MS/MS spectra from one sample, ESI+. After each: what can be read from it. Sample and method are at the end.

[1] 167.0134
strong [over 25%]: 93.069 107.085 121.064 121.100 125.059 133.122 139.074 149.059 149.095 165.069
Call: No confident match or formula. It comes off at 4.4 min.

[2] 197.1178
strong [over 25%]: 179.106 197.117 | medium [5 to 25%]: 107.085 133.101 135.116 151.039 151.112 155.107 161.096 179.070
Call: [M+H]+ of C11H16O3; probably Loliolide, CC1(C)CC(O)CC2(C)OC(=O)C=C12 or a near isomer. Class: Benzofurans. Estimated probability 0.81. It comes off at 4.3 min.
Peak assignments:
107.085: C8H11+
133.101: C10H13+
135.116: C10H15+
151.112: C10H15O+
155.107: C9H15O2+
161.096: C11H13O+
179.106: C11H15O2+
197.117: C11H17O3+ (precursor)
Possible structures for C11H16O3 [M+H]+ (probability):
Loliolide, CC1(C)CC(O)CC2(C)OC(=O)C=C12 (42%)
none of these (58%)

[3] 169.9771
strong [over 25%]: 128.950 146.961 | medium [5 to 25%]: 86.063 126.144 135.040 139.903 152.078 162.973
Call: Reads as inorganic or metal-containing ion. A better scan would help confirm this. Estimated probability 0.78. It comes off at 3.7 min.

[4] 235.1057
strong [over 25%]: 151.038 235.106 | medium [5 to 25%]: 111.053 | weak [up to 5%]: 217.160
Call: Best ion formula, uncertain: C12H15N2O3+. A better scan would help confirm this. Estimated probability 0.66. It comes off at 3.8 min.
Peak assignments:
151.038: C8H7O3+
235.106: C12H15N2O3+ (precursor)

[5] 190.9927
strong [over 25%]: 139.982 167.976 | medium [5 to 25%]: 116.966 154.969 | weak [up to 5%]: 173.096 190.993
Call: Reads as inorganic or metal-containing ion. Estimated probability 0.80. It comes off at 4.0 min.

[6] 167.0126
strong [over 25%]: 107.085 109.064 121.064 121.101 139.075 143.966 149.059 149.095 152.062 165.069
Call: Reads as inorganic or metal-containing ion. A better scan would help confirm this. Estimated probability 0.75. It comes off at 3.9 min.

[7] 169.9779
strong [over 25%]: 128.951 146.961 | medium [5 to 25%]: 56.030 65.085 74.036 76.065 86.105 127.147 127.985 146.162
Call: Reads as inorganic or metal-containing ion. A better scan would help confirm this. Estimated probability 0.73. It comes off at 4.4 min.

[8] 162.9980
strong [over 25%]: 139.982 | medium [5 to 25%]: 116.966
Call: Reads as inorganic or metal-containing ion. Estimated probability 0.80. It comes off at 4.1 min.

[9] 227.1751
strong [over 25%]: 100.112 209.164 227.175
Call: Ion C12H23N2O2+, likely [M+H]+ of C12H22N2O2; structure open. Estimated probability 0.89. It comes off at 3.8 min.
Peak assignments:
100.112: C6H14N+
209.164: C12H21N2O+
227.175: C12H23N2O2+ (precursor)

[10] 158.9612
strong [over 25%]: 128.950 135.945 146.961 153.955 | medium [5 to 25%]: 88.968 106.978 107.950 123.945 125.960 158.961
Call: Reads as inorganic or metal-containing ion. Estimated probability 0.80. It comes off at 4.0 min.

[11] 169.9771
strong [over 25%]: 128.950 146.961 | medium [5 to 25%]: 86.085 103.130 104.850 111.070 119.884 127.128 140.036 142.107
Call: Reads as inorganic or metal-containing ion. A better scan would help confirm this. Estimated probability 0.78. It comes off at 3.8 min.

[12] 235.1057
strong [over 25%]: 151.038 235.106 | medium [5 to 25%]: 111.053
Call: Ion C12H15N2O3+, likely [M+H]+ of C12H14N2O3; structure open. A better scan would help confirm this. Estimated probability 0.76. It comes off at 4.3 min.
Peak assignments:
151.038: C8H7O3+
235.106: C12H15N2O3+ (precursor)

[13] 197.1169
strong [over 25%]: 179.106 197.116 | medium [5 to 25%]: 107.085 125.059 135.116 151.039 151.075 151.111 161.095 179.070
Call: [M+H]+ of C11H16O3; probably Loliolide, CC1(C)CC(O)CC2(C)OC(=O)C=C12 or a near isomer. Class: Benzofurans. Estimated probability 0.82. It comes off at 4.0 min.
Peak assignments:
107.085: C8H11+
125.059: C7H9O2+
135.116: C10H15+
151.075: C9H11O2+
151.111: C10H15O+
161.095: C11H13O+
179.106: C11H15O2+
197.116: C11H17O3+ (precursor)
Possible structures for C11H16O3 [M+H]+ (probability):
Loliolide, CC1(C)CC(O)CC2(C)OC(=O)C=C12 (43%)
none of these (57%)

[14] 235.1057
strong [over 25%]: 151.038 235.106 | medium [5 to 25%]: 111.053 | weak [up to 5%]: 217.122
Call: Best ion formula, uncertain: C12H15N2O3+. A better scan would help confirm this. Estimated probability 0.59. It comes off at 3.6 min.
Peak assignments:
151.038: C8H7O3+
235.106: C12H15N2O3+ (precursor)

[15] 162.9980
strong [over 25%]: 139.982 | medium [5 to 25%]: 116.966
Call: Reads as inorganic or metal-containing ion. Estimated probability 0.80. It comes off at 4.1 min.

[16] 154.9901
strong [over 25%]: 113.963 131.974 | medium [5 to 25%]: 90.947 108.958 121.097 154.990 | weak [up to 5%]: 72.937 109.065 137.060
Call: Reads as inorganic or metal-containing ion. Estimated probability 0.80. It comes off at 4.2 min.

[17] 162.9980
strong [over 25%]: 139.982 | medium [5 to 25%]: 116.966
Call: Reads as inorganic or metal-containing ion. Estimated probability 0.80. It comes off at 3.7 min.

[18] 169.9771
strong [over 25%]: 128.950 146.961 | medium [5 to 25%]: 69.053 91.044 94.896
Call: Reads as inorganic or metal-containing ion. A better scan would help confirm this. Estimated probability 0.78. It comes off at 4.0 min.

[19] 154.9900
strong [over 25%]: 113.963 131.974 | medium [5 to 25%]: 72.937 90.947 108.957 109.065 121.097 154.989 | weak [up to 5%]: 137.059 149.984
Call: Reads as inorganic or metal-containing ion. Estimated probability 0.80. It comes off at 4.0 min.

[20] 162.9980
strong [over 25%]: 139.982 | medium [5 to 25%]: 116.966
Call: Reads as inorganic or metal-containing ion. Estimated probability 0.80. It comes off at 4.3 min.

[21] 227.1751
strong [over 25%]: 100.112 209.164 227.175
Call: Tentatively 1,8-diazacyclotetradecane-2,7-dione, O=C1CCCCC(=O)NCCCCCCN1 (C12H22N2O2, [M+H]+). Estimated probability 0.63. It comes off at 3.7 min.
Peak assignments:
100.112: C6H14N+
209.164: C12H21N2O+
227.175: C12H23N2O2+ (precursor)
Possible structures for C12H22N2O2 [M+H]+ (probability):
1,8-diazacyclotetradecane-2,7-dione, O=C1CCCCC(=O)NCCCCCCN1 (63%)
none of these (37%)

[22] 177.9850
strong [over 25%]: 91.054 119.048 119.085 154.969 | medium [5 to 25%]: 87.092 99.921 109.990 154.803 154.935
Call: No annotation. It comes off at 4.0 min.

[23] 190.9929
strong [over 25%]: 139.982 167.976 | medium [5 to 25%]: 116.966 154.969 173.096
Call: Reads as inorganic or metal-containing ion. Estimated probability 0.80. It comes off at 3.8 min.

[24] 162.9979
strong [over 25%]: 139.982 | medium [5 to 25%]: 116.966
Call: Reads as inorganic or metal-containing ion. Estimated probability 0.80. It comes off at 3.6 min.

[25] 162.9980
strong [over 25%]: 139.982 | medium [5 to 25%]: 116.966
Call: Reads as inorganic or metal-containing ion. Estimated probability 0.80. It comes off at 3.8 min.

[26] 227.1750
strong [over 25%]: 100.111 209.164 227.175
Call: Tentatively 1,8-diazacyclotetradecane-2,7-dione, O=C1CCCCC(=O)NCCCCCCN1 (C12H22N2O2, [M+H]+). Estimated probability 0.64. It comes off at 4.0 min.
Peak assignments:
100.111: C6H14N+
209.164: C12H21N2O+
227.175: C12H23N2O2+ (precursor)
Possible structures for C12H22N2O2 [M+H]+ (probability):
1,8-diazacyclotetradecane-2,7-dione, O=C1CCCCC(=O)NCCCCCCN1 (64%)
none of these (36%)

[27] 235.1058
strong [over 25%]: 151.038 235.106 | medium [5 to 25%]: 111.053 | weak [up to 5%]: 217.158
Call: Best ion formula, uncertain: C12H15N2O3+. A better scan would help confirm this. Estimated probability 0.69. It comes off at 3.9 min.
Peak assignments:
151.038: C8H7O3+
235.106: C12H15N2O3+ (precursor)

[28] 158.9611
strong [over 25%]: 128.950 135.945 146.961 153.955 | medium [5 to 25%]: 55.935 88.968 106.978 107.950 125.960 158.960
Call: Reads as inorganic or metal-containing ion. Estimated probability 0.80. It comes off at 4.2 min.

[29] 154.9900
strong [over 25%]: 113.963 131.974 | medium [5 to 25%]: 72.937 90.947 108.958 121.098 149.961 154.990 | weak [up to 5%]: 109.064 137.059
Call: Reads as inorganic or metal-containing ion. Estimated probability 0.80. It comes off at 3.9 min.

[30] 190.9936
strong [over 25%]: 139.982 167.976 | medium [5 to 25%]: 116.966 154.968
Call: Reads as inorganic or metal-containing ion. Estimated probability 0.80. It comes off at 4.3 min.

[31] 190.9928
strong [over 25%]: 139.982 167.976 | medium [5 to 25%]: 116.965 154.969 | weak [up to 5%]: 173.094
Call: Reads as inorganic or metal-containing ion. Estimated probability 0.80. It comes off at 4.0 min.

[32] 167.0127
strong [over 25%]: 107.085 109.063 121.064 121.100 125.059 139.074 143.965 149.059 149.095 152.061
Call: Reads as inorganic or metal-containing ion. A better scan would help confirm this. Estimated probability 0.74. It comes off at 3.8 min.

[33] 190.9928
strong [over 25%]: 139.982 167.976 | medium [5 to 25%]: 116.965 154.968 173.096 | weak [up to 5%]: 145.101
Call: Reads as inorganic or metal-containing ion. Estimated probability 0.80. It comes off at 3.7 min.

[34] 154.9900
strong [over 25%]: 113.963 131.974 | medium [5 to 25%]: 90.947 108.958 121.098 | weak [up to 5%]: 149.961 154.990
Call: Reads as inorganic or metal-containing ion. Estimated probability 0.80. It comes off at 3.7 min.

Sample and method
MS platform: LTQ Orbitrap Elite
Run type: pooled QC
Title: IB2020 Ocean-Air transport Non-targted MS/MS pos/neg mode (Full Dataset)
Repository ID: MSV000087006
